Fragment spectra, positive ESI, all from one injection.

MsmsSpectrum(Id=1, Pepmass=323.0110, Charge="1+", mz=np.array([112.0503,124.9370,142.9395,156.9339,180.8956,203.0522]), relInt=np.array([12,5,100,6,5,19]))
Reads as inorganic or metal-containing ion. A better scan would help confirm this. RT 39 s.

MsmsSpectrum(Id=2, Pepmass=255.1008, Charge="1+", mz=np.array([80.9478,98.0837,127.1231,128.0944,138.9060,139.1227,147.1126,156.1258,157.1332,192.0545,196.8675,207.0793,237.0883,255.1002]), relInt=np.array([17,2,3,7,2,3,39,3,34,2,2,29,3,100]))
Candidate ion formulas, none certain: C8H19N2O5S+ (62% of fragment height). The first would be C8H18N2O5S as [M+H]+. Assuming C8H19N2O5S+: fragment formulas: 207.0793 C7H15N2O3S+, 157.1332 C8H17N2O+, 147.1126 C6H15N2O2+, 139.1227 C8H15N2+, 127.1231 C7H15N2+. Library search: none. RT 39 s.

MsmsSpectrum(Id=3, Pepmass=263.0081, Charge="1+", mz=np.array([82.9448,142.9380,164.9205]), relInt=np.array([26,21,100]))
Reads as inorganic or metal-containing ion. RT 39 s.

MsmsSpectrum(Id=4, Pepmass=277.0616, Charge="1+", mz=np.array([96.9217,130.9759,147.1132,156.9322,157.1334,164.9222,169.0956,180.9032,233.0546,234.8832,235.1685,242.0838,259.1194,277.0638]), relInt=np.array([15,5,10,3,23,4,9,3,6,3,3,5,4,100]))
No confident formula. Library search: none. RT 39 s.

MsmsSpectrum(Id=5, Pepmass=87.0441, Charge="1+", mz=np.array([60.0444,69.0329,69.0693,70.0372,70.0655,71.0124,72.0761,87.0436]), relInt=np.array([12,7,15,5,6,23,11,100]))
Precursor loses H2O to 69.0329. No confident formula. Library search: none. RT 39 s.

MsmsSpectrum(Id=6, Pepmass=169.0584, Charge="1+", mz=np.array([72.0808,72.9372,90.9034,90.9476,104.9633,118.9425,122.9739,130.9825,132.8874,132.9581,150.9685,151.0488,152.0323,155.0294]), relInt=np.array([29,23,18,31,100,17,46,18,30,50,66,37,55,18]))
Ion formula C5H10N2NaO3+; adduct and structure open. A better scan would help confirm this. Some main peaks are unassigned, so the spectrum may be mixed. RT 40 s.

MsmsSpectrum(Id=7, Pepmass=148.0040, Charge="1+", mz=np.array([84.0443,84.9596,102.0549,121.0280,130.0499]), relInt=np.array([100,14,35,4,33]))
No confident formula. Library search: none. RT 40 s.

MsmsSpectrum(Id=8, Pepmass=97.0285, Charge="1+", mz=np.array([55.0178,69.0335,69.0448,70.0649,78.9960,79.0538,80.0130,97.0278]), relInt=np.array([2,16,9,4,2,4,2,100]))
Precursor loses CO to 69.0335, C2H2O to 55.0178. No confident formula. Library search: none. RT 40 s.

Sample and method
Source: Mus musculus
Instrument: Q Exactive HF
Material: pancreatic islets
Study: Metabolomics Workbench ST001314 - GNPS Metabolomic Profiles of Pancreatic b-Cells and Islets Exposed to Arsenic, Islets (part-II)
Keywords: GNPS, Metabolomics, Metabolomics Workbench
